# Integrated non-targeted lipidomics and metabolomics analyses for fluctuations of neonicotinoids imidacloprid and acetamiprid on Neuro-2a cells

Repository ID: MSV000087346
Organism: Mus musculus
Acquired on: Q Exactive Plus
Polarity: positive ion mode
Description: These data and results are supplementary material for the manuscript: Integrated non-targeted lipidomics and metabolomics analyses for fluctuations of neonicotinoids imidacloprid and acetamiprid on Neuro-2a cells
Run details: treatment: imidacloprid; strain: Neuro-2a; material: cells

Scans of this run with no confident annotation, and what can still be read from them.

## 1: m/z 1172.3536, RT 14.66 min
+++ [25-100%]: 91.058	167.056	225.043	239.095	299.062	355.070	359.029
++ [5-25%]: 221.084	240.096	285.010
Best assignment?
Reads as siloxane background ion.

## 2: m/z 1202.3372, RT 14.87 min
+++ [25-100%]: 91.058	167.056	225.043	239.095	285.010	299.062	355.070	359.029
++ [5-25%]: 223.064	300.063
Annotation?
Reads as siloxane background ion.

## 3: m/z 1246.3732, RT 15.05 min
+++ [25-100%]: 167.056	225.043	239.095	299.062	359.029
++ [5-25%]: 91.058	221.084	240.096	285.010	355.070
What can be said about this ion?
Reads as siloxane background ion.

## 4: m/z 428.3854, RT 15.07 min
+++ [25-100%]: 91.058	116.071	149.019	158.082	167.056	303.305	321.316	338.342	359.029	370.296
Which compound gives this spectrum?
Fragments with one fitting formula: 116.071 C5H10NO2+.

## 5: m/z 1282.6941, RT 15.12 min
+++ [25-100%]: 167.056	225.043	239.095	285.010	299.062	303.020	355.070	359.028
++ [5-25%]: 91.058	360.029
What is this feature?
Reads as siloxane background ion.

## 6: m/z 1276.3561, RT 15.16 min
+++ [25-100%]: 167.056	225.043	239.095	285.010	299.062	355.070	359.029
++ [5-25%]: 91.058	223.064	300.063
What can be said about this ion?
Reads as siloxane background ion.

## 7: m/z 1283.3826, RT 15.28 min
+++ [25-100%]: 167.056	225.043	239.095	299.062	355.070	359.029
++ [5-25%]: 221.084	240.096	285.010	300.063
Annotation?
Reads as siloxane background ion.

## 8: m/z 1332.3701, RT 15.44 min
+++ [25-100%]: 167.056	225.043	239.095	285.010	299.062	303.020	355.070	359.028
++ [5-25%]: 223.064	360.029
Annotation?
Reads as siloxane background ion.

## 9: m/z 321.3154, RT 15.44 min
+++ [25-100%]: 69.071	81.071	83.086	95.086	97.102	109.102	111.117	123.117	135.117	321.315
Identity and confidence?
Composition C22H41O+; not identified further. A better scan would help confirm this.
Peak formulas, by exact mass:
- 321.315 = precursor
- 135.117 = C10H15+
- 111.117 = C8H15+
- 109.102 = C8H13+
- 97.102 = C7H13+
- 95.086 = C7H11+
- 83.086 = C6H11+
- 81.071 = C6H9+
- 69.071 = C5H9+

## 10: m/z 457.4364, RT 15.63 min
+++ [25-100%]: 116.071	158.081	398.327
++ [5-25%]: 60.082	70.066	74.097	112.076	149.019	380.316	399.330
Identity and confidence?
Fragments with one fitting formula: 116.071 C5H10NO2+, 112.076 C6H10NO+, 74.097 C4H12N+, 70.066 C4H8N+, 60.082 C3H10N+.

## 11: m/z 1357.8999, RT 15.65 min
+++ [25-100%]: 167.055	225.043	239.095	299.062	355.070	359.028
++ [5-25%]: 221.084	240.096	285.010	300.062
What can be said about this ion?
Reads as siloxane background ion.

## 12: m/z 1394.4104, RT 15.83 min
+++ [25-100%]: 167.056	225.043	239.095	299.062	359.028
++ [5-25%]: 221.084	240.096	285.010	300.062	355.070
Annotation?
Reads as siloxane background ion.

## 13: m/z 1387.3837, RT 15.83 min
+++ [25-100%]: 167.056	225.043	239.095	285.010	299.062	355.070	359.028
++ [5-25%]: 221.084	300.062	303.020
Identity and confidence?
Reads as siloxane background ion.

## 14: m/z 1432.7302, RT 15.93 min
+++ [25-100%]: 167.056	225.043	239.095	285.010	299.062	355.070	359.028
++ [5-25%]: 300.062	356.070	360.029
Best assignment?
Reads as siloxane background ion.

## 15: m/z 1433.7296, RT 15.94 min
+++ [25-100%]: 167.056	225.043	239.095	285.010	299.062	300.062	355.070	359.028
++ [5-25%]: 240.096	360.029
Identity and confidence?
Reads as siloxane background ion.
